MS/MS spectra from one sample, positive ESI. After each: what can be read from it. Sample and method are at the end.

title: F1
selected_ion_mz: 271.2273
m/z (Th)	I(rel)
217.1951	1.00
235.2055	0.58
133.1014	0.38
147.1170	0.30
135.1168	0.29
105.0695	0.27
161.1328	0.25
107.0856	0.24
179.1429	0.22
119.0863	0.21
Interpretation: Tentatively the lipid FA 16:1;O (C16H30O3, [M+H]+). Confidence 0.54. Elutes at 312 s.
Fragment ions: m/z 235.2055 C16H27O+ (2 H2O lost); m/z 217.1951 C16H25+ (3 H2O lost); m/z 147.1170 C11H15+ (C5H16O3 lost); m/z 135.1168 C10H15+ (C6H16O3 lost); m/z 133.1014 C10H13+ (C6H18O3 lost); m/z 119.0863 C9H11+ (C7H20O3 lost); m/z 107.0856 C8H11+ (C8H20O3 lost); m/z 105.0695 C8H9+ (C8H22O3 lost)

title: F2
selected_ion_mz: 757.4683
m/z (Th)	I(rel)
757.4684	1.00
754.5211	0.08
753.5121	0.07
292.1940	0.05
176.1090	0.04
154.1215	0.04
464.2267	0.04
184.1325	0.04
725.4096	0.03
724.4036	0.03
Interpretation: The ion is C38H70NaO13+. Another ion of the same compound would help confirm this. Elutes at 320 s.

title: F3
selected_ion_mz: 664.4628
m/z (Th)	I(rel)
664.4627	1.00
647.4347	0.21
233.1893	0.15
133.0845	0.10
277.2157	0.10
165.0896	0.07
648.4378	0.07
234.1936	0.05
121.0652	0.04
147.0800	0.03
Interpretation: [M+NH4]+ of C34H62O11; best candidate, uncertain: Oxtoxynol-10, CC(C)(C)CC(C)(C)c1ccc(OCCOCCOCCOCCOCCOCCOCCOCCOCCOCCO)cc1. Class: Benzene and substituted derivatives. Confidence 0.58. Elutes at 323 s.
Candidates for C34H62O11 [M+NH4]+, with the chance of each: Oxtoxynol-10, CC(C)(C)CC(C)(C)c1ccc(OCCOCCOCCOCCOCCOCCOCCOCCOCCOCCO)cc1: 0.58; CCCCCCCCc1ccc(OCCOCCOCCOCCOCCOCCOCCOCCOCCOCCO)cc1: 0.10; CCCCCC(C)(C)c1ccc(OCCOCCOCCOCCOCCOCCOCCOCCOCCOCCO)cc1: 0.04; something else: 0.28
Fragment ions: m/z 664.4627 precursor; m/z 647.4347 C34H63O11+ (NH3 lost); m/z 277.2157 C18H29O2+; m/z 233.1893 C16H25O+; m/z 147.0800 C10H11O+; m/z 121.0652 C8H9O+

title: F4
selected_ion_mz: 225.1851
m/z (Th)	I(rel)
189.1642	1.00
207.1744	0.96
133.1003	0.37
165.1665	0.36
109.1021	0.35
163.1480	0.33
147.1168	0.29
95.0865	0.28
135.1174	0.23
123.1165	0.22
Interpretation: C14H25O2+; most likely C14H24O2 as [M+H]+. No structure assigned. Confidence 0.80. Elutes at 323 s.
Fragment ions: m/z 207.1744 C14H23O+ (H2O lost); m/z 189.1642 C14H21+ (2 H2O lost); m/z 163.1480 C12H19+ (C2H6O2 lost); m/z 147.1168 C11H15+ (C3H10O2 lost); m/z 135.1174 C10H15+ (C4H10O2 lost); m/z 123.1165 C9H15+ (C5H10O2 lost); m/z 109.1021 C8H13+ (C6H12O2 lost); m/z 95.0865 C7H11+ (C7H14O2 lost)

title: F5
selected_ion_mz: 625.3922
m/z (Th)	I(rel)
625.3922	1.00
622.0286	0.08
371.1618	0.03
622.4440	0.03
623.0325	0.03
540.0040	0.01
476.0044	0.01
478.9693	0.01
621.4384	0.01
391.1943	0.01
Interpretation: Tentative composition C34H57O10+. The call may need more than this one scan. Elutes at 324 s.

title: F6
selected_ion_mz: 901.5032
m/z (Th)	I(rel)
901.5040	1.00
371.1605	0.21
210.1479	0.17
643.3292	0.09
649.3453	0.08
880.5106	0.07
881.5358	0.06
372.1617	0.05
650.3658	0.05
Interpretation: C47H70N6NaO10+; most likely C47H70N6O10 as [M+Na]+. No structure assigned. Another ion of the same compound would help confirm this. Confidence 0.75. Elutes at 325 s.
Fragment ions: m/z 901.5040 precursor; m/z 210.1479 C12H20NO2+

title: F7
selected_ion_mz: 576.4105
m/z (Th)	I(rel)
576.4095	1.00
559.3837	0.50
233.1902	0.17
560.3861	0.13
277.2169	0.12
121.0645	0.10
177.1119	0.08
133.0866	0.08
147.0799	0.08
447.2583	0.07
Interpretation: [M+NH4]+ of C30H54O9, probably Anapoe-X-114, CC(C)(C)CC(C)(C)c1ccc(OCCOCCOCCOCCOCCOCCOCCOCCO)cc1. Class: Benzene and substituted derivatives. Confidence 0.73. Elutes at 325 s.
Candidates for C30H54O9 [M+NH4]+, with the chance of each: Anapoe-X-114, CC(C)(C)CC(C)(C)c1ccc(OCCOCCOCCOCCOCCOCCOCCOCCO)cc1: 0.73; CCCCCCCCc1ccc(OCCOCCOCCOCCOCCOCCOCCOCCO)cc1: 0.04; something else: 0.23
Fragment ions: m/z 576.4095 precursor; m/z 559.3837 C30H55O9+ (NH3 lost); m/z 447.2583 C22H39O9+ from *c1ccc(OCCOCCOCCOCCOCCOCCOCCOCCO)cc1; m/z 277.2169 C18H29O2+ from *CCOCCOc1ccc(C(C)(C)CC(C)(C)C)cc1; m/z 233.1902 C16H25O+ from *CCOc1ccc(C(C)(C)CC(C)(C)C)cc1; m/z 177.1119 C8H17O4+ from *CCOCCOCCOCCO; m/z 147.0799 C10H11O+; m/z 133.0866 C6H13O3+ from *CCOCCOCCO; m/z 121.0645 C8H9O+

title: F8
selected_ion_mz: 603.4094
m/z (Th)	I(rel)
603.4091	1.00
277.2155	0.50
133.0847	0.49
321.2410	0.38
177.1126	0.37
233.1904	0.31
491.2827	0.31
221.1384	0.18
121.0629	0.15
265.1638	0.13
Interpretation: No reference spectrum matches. No confident formula. Elutes at 326 s.

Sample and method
Sample origin: Cyanobacteria
Instrument: maXis
Title: Cyanobacteria Plate 32 33 34
Keywords: cyanobacterial extracts
Accession: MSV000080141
